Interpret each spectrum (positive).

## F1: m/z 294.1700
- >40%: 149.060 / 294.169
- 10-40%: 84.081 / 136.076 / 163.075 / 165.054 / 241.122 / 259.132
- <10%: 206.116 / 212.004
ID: Ion formula probably C16H24NO4+. Elutes at 2.4 min.
Peaks:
84.081: C5H10N+
136.076: C8H10NO+
149.060: C9H9O2+
163.075: C10H11O2+
165.054: C9H9O3+
241.122: C16H17O2+
259.132: C16H19O3+
294.169: C16H24NO4+ precursor

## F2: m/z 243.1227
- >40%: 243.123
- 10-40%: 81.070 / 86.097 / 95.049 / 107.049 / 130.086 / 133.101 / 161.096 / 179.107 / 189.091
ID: Mass differences fit 3 H2O to 189.091, CH2O2 + H2O to 179.107, C6H10O5 to 81.070. Small ions: 133.101 C10H13+, 107.049 C7H7O+, 95.049 C6H7O+, 86.097 C5H12N+, 81.070 C6H9+. Formula: undetermined. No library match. Elutes at 2.4 min.

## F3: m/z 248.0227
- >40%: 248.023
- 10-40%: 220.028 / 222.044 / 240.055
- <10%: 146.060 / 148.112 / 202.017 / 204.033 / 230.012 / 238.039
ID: Probably not a sample metabolite as such: calcium adduct ion, CaC10H10NO4+. Elutes at 2.4 min.

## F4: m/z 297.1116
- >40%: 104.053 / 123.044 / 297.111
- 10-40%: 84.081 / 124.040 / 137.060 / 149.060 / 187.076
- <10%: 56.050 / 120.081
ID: Small ions: 137.060 C8H9O2+, 124.040 C6H6NO2+, 123.044 C7H7O2+, 120.081 C8H10N+, 84.081 C5H10N+, 56.050 C3H6N+. Formula: undetermined. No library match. Elutes at 2.4 min.

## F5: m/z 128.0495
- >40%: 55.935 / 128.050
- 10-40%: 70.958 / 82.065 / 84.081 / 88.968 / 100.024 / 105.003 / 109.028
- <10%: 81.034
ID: Ion formula probably C9H6N+. This ion alone may not settle the call. Some main peaks are unassigned, so the spectrum may be mixed. Elutes at 2.3 min.

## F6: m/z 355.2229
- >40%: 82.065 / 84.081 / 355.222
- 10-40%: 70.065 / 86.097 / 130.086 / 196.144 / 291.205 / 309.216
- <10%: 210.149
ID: Ion formula probably C18H31N2O5+. A better scan would help confirm this. Elutes at 2.6 min.
Peaks:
70.065: C4H8N+
82.065: C5H8N+
84.081: C5H10N+
86.097: C5H12N+
130.086: C6H12NO2+
210.149: C12H20NO2+
291.205: C17H27N2O2+
309.216: C17H29N2O3+
355.222: C18H31N2O5+ precursor

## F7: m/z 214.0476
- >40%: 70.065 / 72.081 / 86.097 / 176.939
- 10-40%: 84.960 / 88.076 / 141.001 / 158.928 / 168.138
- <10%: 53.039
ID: Small ions: 88.076 C4H10NO+, 72.081 C4H10N+, 70.065 C4H8N+, 53.039 C4H5+. Tentative formulas, best first: C5H13NO6P+ (50% of fragment height). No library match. Elutes at 2.3 min.

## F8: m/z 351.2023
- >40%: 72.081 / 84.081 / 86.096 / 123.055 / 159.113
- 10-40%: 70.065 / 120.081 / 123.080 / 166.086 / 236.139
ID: Ion C17H27N4O4+, likely [M+H]+ of C17H26N4O4; structure open. A better scan would help confirm this. Elutes at 2.5 min.
Peaks:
70.065: C4H8N+
72.081: C4H10N+
84.081: C5H10N+
86.096: C5H12N+
120.081: C8H10N+
123.055: C6H7N2O+
123.080: C8H11O+
159.113: C7H15N2O2+
166.086: C9H12NO2+
236.139: C12H18N3O2+

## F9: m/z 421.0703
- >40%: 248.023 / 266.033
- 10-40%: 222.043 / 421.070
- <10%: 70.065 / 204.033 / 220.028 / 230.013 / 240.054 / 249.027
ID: Small ions: 70.065 C4H8N+. Tentative formulas, best first: C18H17N2O8S+ (91% of fragment height). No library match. Elutes at 2.4 min.

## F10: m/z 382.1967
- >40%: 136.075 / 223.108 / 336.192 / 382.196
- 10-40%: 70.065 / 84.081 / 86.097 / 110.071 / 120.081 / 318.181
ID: [M+H]+ of C18H27N3O6; a weak lead is Ser-Tyr-Ile, CCC(C)C(NC(=O)C(Cc1ccc(O)cc1)NC(=O)C(N)CO)C(=O)O or something close to it. Elutes at 2.4 min.
Peaks:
70.065: C4H8N+
84.081: C5H10N+
86.097: C5H12N+
110.071: C5H8N3+
120.081: C8H10N+
136.075: C8H10NO+
223.108: C11H15N2O3+
318.181: C17H24N3O3+
336.192: C17H26N3O4+
382.196: C18H28N3O6+ precursor

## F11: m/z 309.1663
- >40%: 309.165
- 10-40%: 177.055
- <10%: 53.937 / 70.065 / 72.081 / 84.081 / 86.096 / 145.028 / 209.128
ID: Small ions: 86.096 C5H12N+, 84.081 C5H10N+, 72.081 C4H10N+, 70.065 C4H8N+. Formula: undetermined. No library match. Elutes at 2.4 min.

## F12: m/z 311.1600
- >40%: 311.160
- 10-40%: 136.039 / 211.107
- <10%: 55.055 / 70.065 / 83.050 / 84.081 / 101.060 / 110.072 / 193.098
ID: Ion formula probably C15H23N2O5+. A better scan would help confirm this. Elutes at 2.3 min.
Peaks:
55.055: C4H7+
70.065: C4H8N+
83.050: C5H7O+
84.081: C5H10N+
101.060: C5H9O2+
136.039: C7H6NO2+
211.107: C10H15N2O3+
311.160: C15H23N2O5+ precursor

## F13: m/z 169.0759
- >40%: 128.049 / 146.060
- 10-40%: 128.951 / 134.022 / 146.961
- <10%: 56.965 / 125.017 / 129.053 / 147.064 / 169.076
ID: Probably not a sample metabolite as such: calcium adduct ion, CaC5H13N4+. Elutes at 2.4 min.

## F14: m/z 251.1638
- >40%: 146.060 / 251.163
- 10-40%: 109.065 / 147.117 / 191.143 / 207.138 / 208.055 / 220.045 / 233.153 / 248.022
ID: The ion is C15H23O3+. Elutes at 2.4 min.
Peaks:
109.065: C7H9O+
147.117: C11H15+
191.143: C13H19O+
207.138: C13H19O2+
233.153: C15H21O2+
251.163: C15H23O3+ precursor

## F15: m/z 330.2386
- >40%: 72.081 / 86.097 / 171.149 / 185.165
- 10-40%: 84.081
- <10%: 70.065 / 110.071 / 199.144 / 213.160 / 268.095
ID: [M+H]+ of C16H31N3O4; a weak lead is Val-Val-Ile, CCC(C)C(NC(=O)C(NC(=O)C(N)C(C)C)C(C)C)C(=O)O or something close to it. Likely class: Polypeptides. Elutes at 2.6 min.
Chance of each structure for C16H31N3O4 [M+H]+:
Val-Val-Ile, CCC(C)C(NC(=O)C(NC(=O)C(N)C(C)C)C(C)C)C(=O)O: 0.21
Val-Ile-Val, CCC(C)C(NC(=O)C(N)C(C)C)C(=O)NC(C(=O)O)C(C)C: 0.13
not listed: 0.66
Peaks:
70.065: C4H8N+
72.081: C4H10N+
84.081: C5H10N+
86.097: C5H12N+
110.071: C5H8N3+
171.149: C9H19N2O+
185.165: C10H21N2O+
199.144: C10H19N2O2+
213.160: C11H21N2O2+

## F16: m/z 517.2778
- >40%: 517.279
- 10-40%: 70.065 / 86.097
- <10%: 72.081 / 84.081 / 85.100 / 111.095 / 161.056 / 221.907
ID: Ion C28H38N4NaO4+, likely [M+Na]+ of C28H38N4O4; structure open. Likely class: Macrolactams. This ion alone may not settle the call. Elutes at 2.5 min.
Peaks:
70.065: C4H8N+
72.081: C4H10N+
84.081: C5H10N+
86.097: C5H12N+
161.056: C5H9N2O4+
517.279: C28H38N4NaO4+ precursor

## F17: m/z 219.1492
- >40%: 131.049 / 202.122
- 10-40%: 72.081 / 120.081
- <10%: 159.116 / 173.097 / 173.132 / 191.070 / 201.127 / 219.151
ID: [M+H]+ of C13H18N2O; best candidate, uncertain: Cinnamoyl putrescin, NCCCCNC(=O)C=Cc1ccccc1. Likely class: Cinnamic acids and derivatives. Elutes at 2.6 min.
Chance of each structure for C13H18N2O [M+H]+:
Cinnamoyl putrescin, NCCCCNC(=O)C=Cc1ccccc1: 0.65
not listed: 0.35
Peaks:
72.081: C4H10N+
120.081: C8H10N+
131.049: C9H7O+
159.116: C12H15+
173.097: C12H13O+
202.122: C13H16NO+
219.151: C13H19N2O+ precursor

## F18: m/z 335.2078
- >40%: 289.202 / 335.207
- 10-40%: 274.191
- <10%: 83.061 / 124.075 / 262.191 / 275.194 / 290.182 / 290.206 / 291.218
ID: Mass differences fit CH2O2 to 289.202. Tentative formulas, best first: C17H27N4O3+ (84% of fragment height). The first would be C17H26N4O3 as [M+H]+. Under C17H27N4O3+: fragment formulas: 291.218 C16H27N4O+, 289.202 C16H25N4O+, 274.191 C16H24N3O+, 262.191 C15H24N3O+. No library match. Elutes at 2.3 min.

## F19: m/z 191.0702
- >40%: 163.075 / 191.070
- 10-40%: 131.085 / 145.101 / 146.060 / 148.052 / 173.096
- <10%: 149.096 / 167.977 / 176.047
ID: [M+H-H2O]+ of C11H12O4; a weak lead is 3,4-Dimethoxycinnamic acid, COc1ccc(C=CC(=O)O)cc1OC or something close to it. Elutes at 2.6 min.
Chance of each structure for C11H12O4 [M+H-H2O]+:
3,4-Dimethoxycinnamic acid, COc1ccc(C=CC(=O)O)cc1OC: 0.43
3,5-Dimethoxycinnamic acid, COc1cc(C=CC(=O)O)cc(OC)c1: 0.03
not listed: 0.54
Peaks:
148.052: C9H8O2+•
163.075: C10H11O2+
176.047: C10H8O3+•
191.070: C11H11O3+ precursor

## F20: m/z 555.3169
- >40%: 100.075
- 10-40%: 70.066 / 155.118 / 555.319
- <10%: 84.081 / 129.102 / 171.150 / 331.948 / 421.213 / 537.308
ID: Ion formula probably C30H43N4O6+. A better scan would help confirm this. Elutes at 2.5 min.
Peaks:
70.066: C4H8N+
84.081: C5H10N+
100.075: C5H10NO+
129.102: C6H13N2O+
155.118: C8H15N2O+
171.150: C9H19N2O+
421.213: C25H29N2O4+
537.308: C30H41N4O5+
555.319: C30H43N4O6+ precursor

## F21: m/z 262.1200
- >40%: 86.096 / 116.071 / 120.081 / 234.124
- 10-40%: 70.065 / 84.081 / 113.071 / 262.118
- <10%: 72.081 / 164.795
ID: Small ions: 120.081 C8H10N+, 116.071 C5H10NO2+, 113.071 C5H9N2O+, 86.096 C5H12N+, 84.081 C5H10N+, 72.081 C4H10N+, 70.065 C4H8N+. Formula: undetermined. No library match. Elutes at 2.3 min.

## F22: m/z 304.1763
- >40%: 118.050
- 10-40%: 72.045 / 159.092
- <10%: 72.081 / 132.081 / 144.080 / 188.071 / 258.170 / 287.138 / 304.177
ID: Ion formula probably C14H26NO6+. Elutes at 2.3 min.
Chance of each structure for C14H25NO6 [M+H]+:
CC(C)(C)OC(=O)CN(CC(=O)O)CC(=O)OC(C)(C)C: 0.23
not listed: 0.77
Peaks:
72.045: C3H6NO+
72.081: C4H10N+
118.050: C4H8NO3+
144.080: C10H10N+
258.170: C13H24NO4+
304.177: C14H26NO6+ precursor

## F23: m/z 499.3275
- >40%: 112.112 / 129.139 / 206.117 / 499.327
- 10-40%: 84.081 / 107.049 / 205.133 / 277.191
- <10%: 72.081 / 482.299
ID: [M+H]+ of C28H42N4O4; a weak lead is O=C(CCc1ccccc1O)NCCCNCCCCNCCCNC(=O)CCc1ccccc1O or something close to it. Likely class: Phenols. Elutes at 2.5 min.
Chance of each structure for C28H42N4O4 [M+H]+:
O=C(CCc1ccccc1O)NCCCNCCCCNCCCNC(=O)CCc1ccccc1O: 0.17
NCCCNCCCCN(CCCNC(=O)CCc1ccc(O)cc1)C(=O)CCc1ccc(O)cc1 (in silico): 0.07
O=C(CCc1ccc(O)cc1)NCCCNCCCCNCCCNC(=O)CCc1ccc(O)cc1: 0.04
not listed: 0.72
Peaks:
72.081: C4H10N+
84.081: C5H10N+
107.049: C7H7O+
112.112: C7H14N+
129.139: C7H17N2+
205.133: C12H17N2O+
206.117: C12H16NO2+
277.191: C16H25N2O2+
482.299: C28H40N3O4+
499.327: C28H43N4O4+ precursor

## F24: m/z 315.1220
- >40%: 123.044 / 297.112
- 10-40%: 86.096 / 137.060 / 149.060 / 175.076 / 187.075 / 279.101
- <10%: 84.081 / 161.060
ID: Mass differences fit H2O to 297.112, 2 H2O to 279.101. Small ions: 137.060 C8H9O2+, 123.044 C7H7O2+, 86.096 C5H12N+, 84.081 C5H10N+. Formula: undetermined. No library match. Elutes at 2.4 min.

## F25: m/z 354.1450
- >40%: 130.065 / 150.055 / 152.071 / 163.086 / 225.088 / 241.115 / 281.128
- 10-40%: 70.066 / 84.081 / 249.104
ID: Ion C19H20N3O4+, likely [M+H]+ of C19H19N3O4; structure open. Elutes at 2.6 min.
Chance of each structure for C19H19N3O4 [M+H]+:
Cc1ncc(CO)c(C2NC(C(=O)O)Cc3c2[nH]c2ccccc32)c1O: 0.36
Cc1ncc(CO)c(C=NC(Cc2c[nH]c3ccccc23)C(=O)O)c1O: 0.09
O=C(O)C1=CC(=CC=NC(Cc2c[nH]c3ccccc23)C(=O)O)CCN1: 0.07
not listed: 0.48
Peaks:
70.066: C4H8N+
84.081: C5H10N+
130.065: C9H8N+
150.055: C8H8NO2+
152.071: C8H10NO2+
163.086: C9H11N2O+
225.088: C10H13N2O4+
281.128: C17H17N2O2+

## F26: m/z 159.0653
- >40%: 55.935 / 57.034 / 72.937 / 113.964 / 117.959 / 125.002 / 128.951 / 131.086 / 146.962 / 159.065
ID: Ion formula probably C7H11O4+. A better scan would help confirm this. Some main peaks are unassigned, so the spectrum may be mixed. Elutes at 2.6 min.

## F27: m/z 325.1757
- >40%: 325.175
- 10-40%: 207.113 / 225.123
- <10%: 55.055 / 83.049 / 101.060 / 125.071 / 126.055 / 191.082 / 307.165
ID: Ion formula probably C16H25N2O5+. A better scan would help confirm this. Elutes at 2.4 min.
Peaks:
55.055: C4H7+
83.049: C5H7O+
101.060: C5H9O2+
125.071: C6H9N2O+
126.055: C6H8NO2+
191.082: C10H11N2O2+
207.113: C11H15N2O2+
225.123: C11H17N2O3+
307.165: C16H23N2O4+
325.175: C16H25N2O5+ precursor

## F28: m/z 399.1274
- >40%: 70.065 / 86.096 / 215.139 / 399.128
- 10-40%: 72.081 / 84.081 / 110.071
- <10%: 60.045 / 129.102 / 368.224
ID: Likely Riboflavin, Cc1cc2nc3c(=O)[nH]c(=O)nc-3n(CC(O)C(O)C(O)CO)c2cc1C (C17H20N4O6, [M+Na]+). A better scan would help confirm this. Elutes at 2.5 min.
Chance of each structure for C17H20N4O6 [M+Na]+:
Riboflavin, Cc1cc2nc3c(=O)[nH]c(=O)nc-3n(CC(O)C(O)C(O)CO)c2cc1C: 0.76
not listed: 0.24
Peaks:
60.045: C2H6NO+
70.065: C4H8N+
72.081: C4H10N+
84.081: C5H10N+
86.096: C5H12N+
110.071: C5H8N3+
129.102: C6H13N2O+
399.128: C17H20N4NaO6+ precursor

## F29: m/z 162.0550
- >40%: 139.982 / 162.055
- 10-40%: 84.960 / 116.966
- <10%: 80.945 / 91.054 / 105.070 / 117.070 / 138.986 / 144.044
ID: Ion formula probably C9H8NO2+. A better scan would help confirm this. Elutes at 2.6 min.

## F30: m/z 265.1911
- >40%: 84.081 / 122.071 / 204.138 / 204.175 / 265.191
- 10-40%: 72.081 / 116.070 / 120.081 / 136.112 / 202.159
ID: Ion formula probably C15H25N2O2+. Likely class: Carboxylic acids and derivatives. Elutes at 2.3 min.
Peaks:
72.081: C4H10N+
84.081: C5H10N+
116.070: C5H10NO2+
120.081: C8H10N+
136.112: C9H14N+
202.159: C14H20N+
204.138: C13H18NO+
204.175: C14H22N+
265.191: C15H25N2O2+ precursor

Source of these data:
Source: Mus musculus
MS platform: Q Exactive
This injection: extract: methanol-water (1:1); method: C18 reverse phase, positive mode, Q Exactive; sleep: ad libitum; material: stool; treatment: MV; strain: C57BL/6N; time: post stress; latitude and longitude as deposited: 42.06 N, 87.67 W
Data set: ONR Primary - Stool
Tags: sleep, GNPS, ONR, Stool, Metabolomics
Accession: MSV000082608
